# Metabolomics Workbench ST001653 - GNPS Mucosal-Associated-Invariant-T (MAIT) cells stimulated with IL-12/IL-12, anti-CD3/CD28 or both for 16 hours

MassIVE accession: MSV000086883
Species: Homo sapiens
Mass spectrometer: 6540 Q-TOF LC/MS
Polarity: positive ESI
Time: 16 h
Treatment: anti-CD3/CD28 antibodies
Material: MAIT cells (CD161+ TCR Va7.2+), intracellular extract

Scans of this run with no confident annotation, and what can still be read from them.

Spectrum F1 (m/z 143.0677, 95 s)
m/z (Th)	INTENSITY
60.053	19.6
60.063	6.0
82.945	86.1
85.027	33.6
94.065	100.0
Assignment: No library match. No confident formula. Fragments with one fitting formula: 85.027 C4H5O2+.

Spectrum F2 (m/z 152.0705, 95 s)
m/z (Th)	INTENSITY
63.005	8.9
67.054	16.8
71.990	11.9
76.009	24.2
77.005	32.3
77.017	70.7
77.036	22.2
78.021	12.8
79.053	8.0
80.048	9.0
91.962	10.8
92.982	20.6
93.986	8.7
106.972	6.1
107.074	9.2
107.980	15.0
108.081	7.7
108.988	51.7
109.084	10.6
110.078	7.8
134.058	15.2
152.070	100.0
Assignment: Main product ions: 108.081 C7H10N+, 67.054 C5H7+. C8H10NO2+; most likely C8H9NO2 as [M+H]+. No structure assigned. Some main peaks are unassigned, so the spectrum may be mixed.

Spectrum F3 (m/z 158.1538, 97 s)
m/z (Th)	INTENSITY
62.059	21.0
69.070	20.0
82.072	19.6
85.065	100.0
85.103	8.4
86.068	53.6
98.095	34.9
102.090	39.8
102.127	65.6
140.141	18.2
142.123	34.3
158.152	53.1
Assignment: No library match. No confident formula. Fragments with one fitting formula: 102.127 C6H16N+, 85.065 C5H9O+, 69.070 C5H9+, 62.059 C2H8NO+.

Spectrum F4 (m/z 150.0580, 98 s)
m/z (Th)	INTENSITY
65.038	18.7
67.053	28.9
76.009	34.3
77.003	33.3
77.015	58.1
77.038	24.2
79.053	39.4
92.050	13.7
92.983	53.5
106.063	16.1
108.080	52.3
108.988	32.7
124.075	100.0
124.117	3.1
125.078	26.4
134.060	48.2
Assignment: Best ion formula, uncertain: C5H12NO2S+. This scan alone may not settle the call. Some main peaks are unassigned, so the spectrum may be mixed.

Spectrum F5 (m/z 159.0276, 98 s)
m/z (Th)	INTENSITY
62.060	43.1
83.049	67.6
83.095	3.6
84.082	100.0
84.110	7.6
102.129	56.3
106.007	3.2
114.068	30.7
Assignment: Best ion formula, uncertain: C5H4N4NaO+. Some main peaks are unassigned, so the spectrum may be mixed.

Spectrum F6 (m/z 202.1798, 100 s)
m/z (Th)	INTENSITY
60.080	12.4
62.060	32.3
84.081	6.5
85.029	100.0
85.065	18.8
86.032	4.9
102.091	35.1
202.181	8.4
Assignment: Assigned ions: 102.091 C5H12NO+, 85.065 C5H9O+, 85.029 C4H5O2+, 84.081 C5H10N+, 62.060 C2H8NO+, 60.080 C3H10N+. [M+H]+ of C11H23NO2; a weak lead is 4-Hydroxy-1-(2-hydroxyethyl)-2,2,6,6-tetramethylpiperidine, CC1(C)CC(O)CC(C)(C)N1CCO or something close to it.
Chance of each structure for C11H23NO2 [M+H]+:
4-Hydroxy-1-(2-hydroxyethyl)-2,2,6,6-tetramethylpiperidine, CC1(C)CC(O)CC(C)(C)N1CCO, p=0.37
1-(2-hydroxyethyl)-2,2,5,5-tetramethylpiperidin-4-ol, CC1(C)CN(CCO)C(C)(C)CC1O, p=0.09
1-hydroxy-2,2,6-trimethyl-6-propylpiperidin-4-ol, CCCC1(C)CC(O)CC(C)(C)N1O, p=0.04
1-(2-hydroxyethyl)-2,2,5,6-tetramethylpiperidin-4-ol, CC1C(O)CC(C)(C)N(CCO)C1C, p=0.03
1-(2-hydroxyethyl)-2,2,6,6-tetramethylpiperidin-3-ol, CC1(C)CCC(O)C(C)(C)N1CCO, p=0.03
not listed, p=0.44

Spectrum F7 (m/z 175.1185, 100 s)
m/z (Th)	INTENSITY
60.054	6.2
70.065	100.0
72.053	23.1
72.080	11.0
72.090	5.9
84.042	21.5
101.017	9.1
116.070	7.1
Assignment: Fragments: 116.070 C5H10NO2+, 72.080 C4H10N+, 70.065 C4H8N+. Likely Arginine, NC(N)=NCCCC(N)C(=O)O (C6H14N4O2, [M+H]+).
Chance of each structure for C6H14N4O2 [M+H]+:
Arginine, NC(N)=NCCCC(N)C(=O)O, p=0.71
not listed, p=0.29

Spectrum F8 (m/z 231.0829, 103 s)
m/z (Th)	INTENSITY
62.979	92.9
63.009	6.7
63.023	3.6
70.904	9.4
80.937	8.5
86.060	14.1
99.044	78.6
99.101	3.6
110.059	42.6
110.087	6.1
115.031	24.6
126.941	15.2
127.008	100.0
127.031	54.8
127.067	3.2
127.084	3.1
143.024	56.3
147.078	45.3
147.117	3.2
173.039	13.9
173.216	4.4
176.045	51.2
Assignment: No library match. No confident formula. Fragments with one fitting formula: 86.060 C4H8NO+.

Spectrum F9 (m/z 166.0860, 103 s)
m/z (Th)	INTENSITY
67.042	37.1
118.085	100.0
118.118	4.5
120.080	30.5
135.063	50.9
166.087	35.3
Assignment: C9H12NO2+; most likely C9H11NO2 as [M+H]+. No structure assigned.

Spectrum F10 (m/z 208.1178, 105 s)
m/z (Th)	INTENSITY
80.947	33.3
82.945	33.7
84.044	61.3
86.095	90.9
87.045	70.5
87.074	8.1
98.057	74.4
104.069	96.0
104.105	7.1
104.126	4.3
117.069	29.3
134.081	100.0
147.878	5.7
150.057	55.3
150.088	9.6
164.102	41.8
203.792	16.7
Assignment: Fragments: 134.081 C5H12NO3+, 104.069 C4H10NO2+, 84.044 C4H6NO+. C8H18NO5+; most likely C8H17NO5 as [M+H]+. No structure assigned.

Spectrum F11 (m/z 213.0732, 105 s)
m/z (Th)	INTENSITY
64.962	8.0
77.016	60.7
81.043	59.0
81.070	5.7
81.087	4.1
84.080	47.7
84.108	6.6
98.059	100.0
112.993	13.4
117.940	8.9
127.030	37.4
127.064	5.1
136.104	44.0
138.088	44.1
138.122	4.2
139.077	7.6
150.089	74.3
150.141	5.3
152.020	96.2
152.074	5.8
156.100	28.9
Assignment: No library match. No confident formula. Fragments with one fitting formula: 81.070 C6H9+.

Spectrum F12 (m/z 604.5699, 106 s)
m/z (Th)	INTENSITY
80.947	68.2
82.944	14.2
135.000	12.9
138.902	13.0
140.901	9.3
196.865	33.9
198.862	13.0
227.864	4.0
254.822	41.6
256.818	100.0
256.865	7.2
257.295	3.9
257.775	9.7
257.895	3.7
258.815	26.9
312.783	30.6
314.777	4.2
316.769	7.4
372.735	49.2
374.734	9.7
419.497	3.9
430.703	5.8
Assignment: Likely inorganic or metal-containing ion.

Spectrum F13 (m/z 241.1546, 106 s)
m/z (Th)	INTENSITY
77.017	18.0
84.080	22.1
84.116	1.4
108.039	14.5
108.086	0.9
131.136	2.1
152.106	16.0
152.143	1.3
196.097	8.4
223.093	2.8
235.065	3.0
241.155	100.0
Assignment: Best ion formula, uncertain: C12H21N2O3+. This scan alone may not settle the call.

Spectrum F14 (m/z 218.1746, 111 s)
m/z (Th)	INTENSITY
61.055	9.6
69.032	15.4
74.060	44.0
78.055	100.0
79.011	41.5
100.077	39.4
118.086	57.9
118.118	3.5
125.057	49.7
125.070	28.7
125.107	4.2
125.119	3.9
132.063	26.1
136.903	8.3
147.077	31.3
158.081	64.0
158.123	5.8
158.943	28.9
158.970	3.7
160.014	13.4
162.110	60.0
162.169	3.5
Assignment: C11H24NO3+; most likely C11H23NO3 as [M+H]+. No structure assigned. Some main peaks are unassigned, so the spectrum may be mixed.

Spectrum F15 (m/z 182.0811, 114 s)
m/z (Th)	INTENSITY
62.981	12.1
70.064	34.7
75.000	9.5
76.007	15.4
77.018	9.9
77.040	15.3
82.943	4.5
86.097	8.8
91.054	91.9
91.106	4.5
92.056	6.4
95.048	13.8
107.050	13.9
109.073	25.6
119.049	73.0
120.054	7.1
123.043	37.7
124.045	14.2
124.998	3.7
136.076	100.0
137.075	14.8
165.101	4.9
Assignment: Likely Tyrosine, NC(Cc1ccc(O)cc1)C(=O)O (C9H11NO3, [M+H]+). Likely class: Carboxylic acids and derivatives. This scan alone may not settle the call.
Chance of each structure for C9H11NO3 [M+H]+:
Tyrosine, NC(Cc1ccc(O)cc1)C(=O)O, p=0.87
not listed, p=0.13

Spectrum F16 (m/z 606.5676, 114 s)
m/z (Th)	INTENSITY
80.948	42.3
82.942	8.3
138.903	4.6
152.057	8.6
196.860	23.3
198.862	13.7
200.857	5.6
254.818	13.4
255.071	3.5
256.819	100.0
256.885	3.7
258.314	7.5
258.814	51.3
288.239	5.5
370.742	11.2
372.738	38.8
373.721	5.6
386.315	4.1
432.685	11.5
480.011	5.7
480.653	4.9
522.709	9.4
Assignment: Likely inorganic or metal-containing ion.

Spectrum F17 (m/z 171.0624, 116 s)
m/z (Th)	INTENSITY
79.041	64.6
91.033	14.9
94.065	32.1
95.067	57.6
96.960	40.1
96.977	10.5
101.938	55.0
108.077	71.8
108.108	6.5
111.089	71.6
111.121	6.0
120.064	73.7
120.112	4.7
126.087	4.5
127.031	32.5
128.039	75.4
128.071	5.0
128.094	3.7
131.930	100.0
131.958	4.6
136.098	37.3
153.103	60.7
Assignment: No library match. No confident formula. Fragments with one fitting formula: 94.065 C6H8N+.

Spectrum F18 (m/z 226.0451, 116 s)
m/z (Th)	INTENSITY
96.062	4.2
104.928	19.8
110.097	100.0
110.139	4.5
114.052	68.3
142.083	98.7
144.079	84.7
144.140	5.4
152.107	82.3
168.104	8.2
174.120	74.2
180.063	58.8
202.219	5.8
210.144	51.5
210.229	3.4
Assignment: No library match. No confident formula.

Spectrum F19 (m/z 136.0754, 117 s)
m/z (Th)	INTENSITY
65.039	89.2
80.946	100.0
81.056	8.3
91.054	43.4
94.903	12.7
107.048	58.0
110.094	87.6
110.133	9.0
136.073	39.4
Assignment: Fragments: 107.048 C7H7O+, 91.054 C7H7+, 65.039 C5H5+. The ion is C8H10NO+.

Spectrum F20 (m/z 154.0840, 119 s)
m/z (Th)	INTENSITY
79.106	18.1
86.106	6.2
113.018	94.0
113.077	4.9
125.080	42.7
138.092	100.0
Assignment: Best ion formula, uncertain: C6H13NNaO2+. This scan alone may not settle the call. Some main peaks are unassigned, so the spectrum may be mixed.

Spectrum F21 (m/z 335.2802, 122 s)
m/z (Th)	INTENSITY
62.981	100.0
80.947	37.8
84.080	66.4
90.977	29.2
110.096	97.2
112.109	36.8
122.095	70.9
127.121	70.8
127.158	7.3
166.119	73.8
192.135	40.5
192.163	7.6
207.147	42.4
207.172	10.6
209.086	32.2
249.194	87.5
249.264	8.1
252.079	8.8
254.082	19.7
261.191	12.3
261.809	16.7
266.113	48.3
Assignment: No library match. No confident formula. Fragments with one fitting formula: 122.095 C8H12N+, 110.096 C7H12N+, 84.080 C5H10N+.

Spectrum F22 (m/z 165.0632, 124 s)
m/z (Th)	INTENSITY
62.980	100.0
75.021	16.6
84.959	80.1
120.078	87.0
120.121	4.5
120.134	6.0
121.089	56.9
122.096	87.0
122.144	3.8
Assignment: Best ion formula, uncertain: C6H10N2NaO2+. This ion alone may not settle the call. Some main peaks are unassigned, so the spectrum may be mixed.
